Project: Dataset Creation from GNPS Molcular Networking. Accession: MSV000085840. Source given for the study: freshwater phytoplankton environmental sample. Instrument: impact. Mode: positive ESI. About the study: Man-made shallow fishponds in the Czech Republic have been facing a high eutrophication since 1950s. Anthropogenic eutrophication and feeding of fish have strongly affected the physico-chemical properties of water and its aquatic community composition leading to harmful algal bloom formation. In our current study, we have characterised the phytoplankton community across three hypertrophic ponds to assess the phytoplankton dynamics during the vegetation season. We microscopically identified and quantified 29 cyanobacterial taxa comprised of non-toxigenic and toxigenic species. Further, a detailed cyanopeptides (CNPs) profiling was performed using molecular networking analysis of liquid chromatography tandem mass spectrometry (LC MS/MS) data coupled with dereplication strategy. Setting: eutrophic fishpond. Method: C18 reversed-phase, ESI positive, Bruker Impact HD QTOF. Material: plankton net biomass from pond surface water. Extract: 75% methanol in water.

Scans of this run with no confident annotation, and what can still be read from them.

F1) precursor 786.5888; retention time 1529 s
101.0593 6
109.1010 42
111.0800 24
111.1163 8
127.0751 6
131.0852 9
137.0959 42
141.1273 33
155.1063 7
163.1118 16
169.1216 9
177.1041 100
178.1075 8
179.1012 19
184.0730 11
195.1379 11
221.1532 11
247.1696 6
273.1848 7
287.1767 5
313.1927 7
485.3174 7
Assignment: By mass alone: 131.0852 C10H11+, 111.1163 C8H15+, 109.1010 C8H13+.

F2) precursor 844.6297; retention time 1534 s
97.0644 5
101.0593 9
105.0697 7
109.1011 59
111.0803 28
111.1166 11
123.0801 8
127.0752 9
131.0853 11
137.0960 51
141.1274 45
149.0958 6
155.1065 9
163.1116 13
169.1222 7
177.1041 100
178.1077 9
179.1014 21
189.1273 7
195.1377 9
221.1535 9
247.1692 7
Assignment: By mass alone: 131.0853 C10H11+, 111.1166 C8H15+, 109.1011 C8H13+, 105.0697 C8H9+.

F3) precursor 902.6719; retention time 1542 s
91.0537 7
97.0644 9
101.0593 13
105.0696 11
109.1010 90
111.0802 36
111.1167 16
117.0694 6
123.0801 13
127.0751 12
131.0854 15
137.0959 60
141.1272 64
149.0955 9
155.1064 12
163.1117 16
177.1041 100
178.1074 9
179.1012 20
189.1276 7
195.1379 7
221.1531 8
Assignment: By mass alone: 131.0854 C10H11+, 117.0694 C9H9+, 111.1167 C8H15+, 109.1010 C8H13+, 105.0696 C8H9+, 91.0537 C7H7+.

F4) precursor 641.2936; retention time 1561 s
133.0860 5
547.2700 14
548.2737 4
550.2579 15 C35H36NO5+ loss of CH5N3O2
551.2607 5
552.2726 48
553.2801 93 C33H37N4O4+ loss of C3H4O3
554.2836 27
555.2900 4
579.2971 13 C35H39N4O4+ loss of CH2O3
580.2996 5
597.3052 7 C35H41N4O5+ loss of CO2
605.2787 11 C36H37N4O5+ loss of 2 H2O
606.2769 4
623.2866 100 C36H39N4O6+ loss of H2O
624.2902 35
625.2894 6
641.2961 98 C36H41N4O7+ (precursor)
Assignment: C36H41N4O7+; most likely C36H40N4O7 as [M+H]+. No structure assigned.

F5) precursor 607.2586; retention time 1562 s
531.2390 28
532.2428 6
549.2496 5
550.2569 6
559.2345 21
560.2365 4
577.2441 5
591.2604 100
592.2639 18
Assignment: Formula candidates: C34H39O10+, score 0.12.

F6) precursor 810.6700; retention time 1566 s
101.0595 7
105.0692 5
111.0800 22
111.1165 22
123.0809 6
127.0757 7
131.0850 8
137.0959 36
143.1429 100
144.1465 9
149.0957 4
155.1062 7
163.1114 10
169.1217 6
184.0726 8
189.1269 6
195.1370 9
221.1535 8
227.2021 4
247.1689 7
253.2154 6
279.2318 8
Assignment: By mass alone: 131.0850 C10H11+, 127.0757 C7H11O2+, 123.0809 C8H11O+, 111.1165 C8H15+, 105.0692 C8H9+.

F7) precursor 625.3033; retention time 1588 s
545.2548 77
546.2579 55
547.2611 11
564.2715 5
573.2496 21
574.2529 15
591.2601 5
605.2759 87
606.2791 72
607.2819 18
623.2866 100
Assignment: Formula candidates: C35H45O10+, score 0.33.

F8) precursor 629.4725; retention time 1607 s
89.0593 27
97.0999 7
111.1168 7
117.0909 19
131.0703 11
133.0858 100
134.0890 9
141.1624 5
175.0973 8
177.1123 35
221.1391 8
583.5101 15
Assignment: By mass alone: 141.1624 C10H21+, 111.1168 C8H15+, 89.0593 C4H9O2+. Possible markers: 89.0593 (polyethylene glycol unit).
